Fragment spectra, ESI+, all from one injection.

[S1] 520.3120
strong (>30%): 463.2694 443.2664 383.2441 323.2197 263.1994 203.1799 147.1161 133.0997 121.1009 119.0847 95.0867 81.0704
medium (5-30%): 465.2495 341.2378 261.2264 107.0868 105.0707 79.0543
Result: Ion formula probably C25H46NO10+. tR 266 s.

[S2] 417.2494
strong (>30%): 177.1643 [C13H21+] 121.1013 [C9H13+]
medium (5-30%): 415.2688 297.2092 237.1833 217.1981 199.1644 178.1657 177.1286 149.1299 135.1147 109.1002 107.0848 [C8H11+] 95.0860 [C7H11+] 93.0697 [C7H9+] 89.0609 81.0708 [C6H9+] 79.0548 [C6H7+]
Result: Ion formula probably C21H37O8+. A better scan would help confirm this. Confidence 0.64. tR 262 s.

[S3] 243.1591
strong (>30%): 123.1172 [C9H15+] 81.0708 [C6H9+]
medium (5-30%): 226.1857 202.1773 183.1335 182.1912 179.1766 141.1257 95.0866 85.0646 [C5H9O+] 82.0733 79.0542 [C6H7+]
Result: Ion C13H23O4+, likely [M+H]+ of C13H22O4; structure open. A better scan would help confirm this. Confidence 0.88. tR 228 s.

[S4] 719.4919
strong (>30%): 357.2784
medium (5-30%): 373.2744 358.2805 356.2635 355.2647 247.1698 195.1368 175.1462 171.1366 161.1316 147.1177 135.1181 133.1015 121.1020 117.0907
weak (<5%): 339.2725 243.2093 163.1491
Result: Low-mass fragments fit 133.1015 C10H13+, 117.0907 C6H13O2+. tR 246 s.

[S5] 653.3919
strong (>30%): 345.2104 [C18H33O4S+] 327.2014 309.1879 [C18H29O2S+] 91.0546 [C7H7+]
medium (5-30%): 651.3935 346.2107 328.2000 213.0559 197.1575 185.0244 177.1124 171.0126 168.0990 135.1159 [C10H15+] 131.0864 [C10H11+] 105.0698 [C8H9+] 89.0585 85.1006 [C6H13+]
Result: Ion formula probably C36H61O6S2+. The call may need more than this one scan. Confidence 0.57. tR 244 s.

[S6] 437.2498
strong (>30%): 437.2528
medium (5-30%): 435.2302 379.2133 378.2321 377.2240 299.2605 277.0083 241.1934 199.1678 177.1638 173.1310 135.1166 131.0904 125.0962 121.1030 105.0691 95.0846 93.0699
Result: Low-mass fragments fit 135.1166 C10H15+, 125.0962 C8H13O+, 93.0699 C7H9+. tR 265 s.

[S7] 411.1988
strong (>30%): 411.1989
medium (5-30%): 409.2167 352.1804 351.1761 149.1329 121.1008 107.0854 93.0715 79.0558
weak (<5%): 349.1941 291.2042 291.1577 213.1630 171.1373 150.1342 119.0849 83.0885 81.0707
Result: Ion C19H32NaO8+, likely [M+Na]+ of C19H32O8; structure open. tR 233 s.

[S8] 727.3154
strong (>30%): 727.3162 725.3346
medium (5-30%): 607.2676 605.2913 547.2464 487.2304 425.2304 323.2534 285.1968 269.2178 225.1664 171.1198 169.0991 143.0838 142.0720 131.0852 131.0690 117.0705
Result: Low-mass fragments fit 131.0852 C10H11+. tR 244 s.

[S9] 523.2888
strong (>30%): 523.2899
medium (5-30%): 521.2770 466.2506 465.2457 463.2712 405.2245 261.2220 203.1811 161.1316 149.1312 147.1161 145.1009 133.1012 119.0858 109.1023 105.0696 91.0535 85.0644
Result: Low-mass fragments fit 145.1009 C11H13+, 133.1012 C10H13+, 119.0858 C9H11+, 105.0696 C8H9+, 85.0644 C5H9O+. tR 279 s.

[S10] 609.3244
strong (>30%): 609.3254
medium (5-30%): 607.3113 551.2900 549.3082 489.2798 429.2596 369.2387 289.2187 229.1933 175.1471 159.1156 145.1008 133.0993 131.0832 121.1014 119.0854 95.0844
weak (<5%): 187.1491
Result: Ion formula probably C30H50NaO11+. tR 281 s.

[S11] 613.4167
strong (>30%): 199.1693 [C12H23O2+]
medium (5-30%): 611.3126 200.1714 133.0864 [C6H13O3+] 89.0600 [C4H9O2+]
weak (<5%): 443.2473 297.1918 243.1918 201.1754 200.1283 197.1531 191.1069 177.1126 171.1384 153.0911 124.1532 124.0814 95.0854
Result: Tentatively CCCCCCCCCC(=O)OCCOCCOCCOCCOCCOCCOCCOCCOCCOCCO (C30H60O12, [M+H]+). Confidence 0.68. tR 261 s.
Structure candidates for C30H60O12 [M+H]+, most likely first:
- CCCCCCCCCC(=O)OCCOCCOCCOCCOCCOCCOCCOCCOCCOCCO, p=0.68
- something else, p=0.32

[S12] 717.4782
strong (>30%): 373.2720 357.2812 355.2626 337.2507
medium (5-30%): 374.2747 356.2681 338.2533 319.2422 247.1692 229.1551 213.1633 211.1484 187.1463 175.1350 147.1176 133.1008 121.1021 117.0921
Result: Low-mass fragments fit 133.1008 C10H13+. tR 249 s.

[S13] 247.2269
strong (>30%): 107.0703 [C4H11O3+] 89.0602 85.1003 [C6H13+]
medium (5-30%): 211.0684 186.1922 162.1049 134.9942 132.0848 124.0859 108.0791 103.0358 86.1051
weak (<5%): 240.0945 206.1371
Result: Ion C14H31O3+, likely [M+H]+ of C14H30O3; structure open. A better scan would help confirm this. Confidence 0.92. tR 279 s.
Structure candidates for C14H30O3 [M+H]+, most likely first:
- 2-(2-decoxyethoxy)ethanol, CCCCCCCCCCOCCOCCO, p=0.38
- something else, p=0.62

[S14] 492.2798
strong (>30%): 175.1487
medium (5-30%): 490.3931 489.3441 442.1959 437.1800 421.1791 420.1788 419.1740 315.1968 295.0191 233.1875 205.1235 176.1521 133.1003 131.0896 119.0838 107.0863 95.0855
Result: Ion formula probably C23H42NO10+. tR 244 s.

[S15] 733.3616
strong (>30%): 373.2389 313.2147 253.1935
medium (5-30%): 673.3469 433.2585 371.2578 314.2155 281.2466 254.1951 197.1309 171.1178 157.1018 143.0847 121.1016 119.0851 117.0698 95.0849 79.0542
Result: Low-mass fragments fit 157.1018 C12H13+, 121.1016 C9H13+, 119.0851 C9H11+, 117.0698 C9H9+, 79.0542 C6H7+. tR 268 s.

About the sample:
Source: Homo sapiens
Acquired on: maXis
Run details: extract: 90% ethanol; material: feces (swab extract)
Data set: AMG 500 09202016
